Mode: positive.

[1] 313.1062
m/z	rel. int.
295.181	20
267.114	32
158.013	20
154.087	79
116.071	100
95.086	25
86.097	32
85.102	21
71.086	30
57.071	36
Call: By mass alone: 154.087 C8H12NO2+, 116.071 C5H10NO2+, 95.086 C7H11+, 86.097 C5H12N+, 85.102 C6H13+, 71.086 C5H11+. RT 11.0 min.

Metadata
Source given for the study: cereal vinegar sediment (food)
Instrument: Q Exactive HF-X
Run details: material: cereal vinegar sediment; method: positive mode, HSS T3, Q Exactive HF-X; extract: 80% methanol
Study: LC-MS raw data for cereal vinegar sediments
